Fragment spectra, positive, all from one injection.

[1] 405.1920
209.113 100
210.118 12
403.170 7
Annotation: Ion formula probably C22H29O7+. Some main peaks are unassigned, so the spectrum may be mixed. Observed at 167 s.

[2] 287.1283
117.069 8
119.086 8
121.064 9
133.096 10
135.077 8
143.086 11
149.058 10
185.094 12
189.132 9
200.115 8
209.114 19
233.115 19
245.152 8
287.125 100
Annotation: Ion formula probably C17H19O4+. Observed at 179 s.

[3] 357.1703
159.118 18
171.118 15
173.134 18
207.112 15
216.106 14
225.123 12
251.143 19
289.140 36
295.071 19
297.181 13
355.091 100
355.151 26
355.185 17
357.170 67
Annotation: Ion formula probably C21H25O5+. Some main peaks are unassigned, so the spectrum may be mixed. Observed at 188 s.

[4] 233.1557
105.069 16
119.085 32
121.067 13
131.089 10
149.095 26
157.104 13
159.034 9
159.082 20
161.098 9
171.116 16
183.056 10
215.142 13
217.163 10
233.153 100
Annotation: Ion formula probably C15H21O2+. Observed at 199 s.

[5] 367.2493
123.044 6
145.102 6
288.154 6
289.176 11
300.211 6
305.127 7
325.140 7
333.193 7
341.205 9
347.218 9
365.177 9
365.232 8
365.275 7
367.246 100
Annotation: Ion formula probably C21H35O5+. This ion alone may not settle the call. Observed at 232 s.

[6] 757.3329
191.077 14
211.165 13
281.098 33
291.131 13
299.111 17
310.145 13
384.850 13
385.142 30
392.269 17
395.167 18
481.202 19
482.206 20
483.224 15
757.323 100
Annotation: Ion C34H54NaO17+, likely [M+Na]+ of C34H54O17; structure open. A better scan would help confirm this. Estimated probability 0.80. Observed at 316 s.
Fragment ions: 211.165 C11H24NaO2+; 757.323 C34H54NaO17+ precursor
Candidates for C34H54O17 [M+Na]+, with the chance of each: CCOC(=O)CC(C)OC(=O)CC(C)OC(=O)CC(C)OC(=O)CC(C)OC(=O)CC(C)OC(=O)CC(C)OC(=O)CC(C)OC(=O)CC(C)O (in silico): 0.10; CC(CC(=O)O)OC(=O)CC(C)OC(=O)CC(C)OC(=O)CC(C)OC(=O)CC(C)OC(=O)CC(C)OC(=O)CC(C)OC(=O)CC(O)C(C)C (in silico): 0.04; not listed: 0.86

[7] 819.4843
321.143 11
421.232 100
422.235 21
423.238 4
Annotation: Ion formula probably C36H78NaO14P2+. A better scan would help confirm this. Estimated probability 0.78. Observed at 359 s.
Candidates for C18H39O7P [2M+Na]+, with the chance of each: Tri(butoxyethyl)phosphate, CCCCOCCOP(=O)(OCCOCCCC)OCCOCCCC: 0.30; not listed: 0.70

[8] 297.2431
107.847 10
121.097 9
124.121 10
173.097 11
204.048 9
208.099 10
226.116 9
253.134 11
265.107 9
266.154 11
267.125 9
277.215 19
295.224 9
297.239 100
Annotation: Ion formula probably C18H33O3+. Observed at 375 s.

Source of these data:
Organism: Cyanobacteria
Mass spectrometer: maXis
Preparation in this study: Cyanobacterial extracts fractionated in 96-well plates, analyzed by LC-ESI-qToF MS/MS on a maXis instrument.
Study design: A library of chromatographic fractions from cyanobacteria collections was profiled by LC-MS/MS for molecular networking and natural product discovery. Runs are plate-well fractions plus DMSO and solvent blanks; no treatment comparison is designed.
Sample: method: LC-ESI-qToF MS/MS, maXis
Study: Cyanobacteria
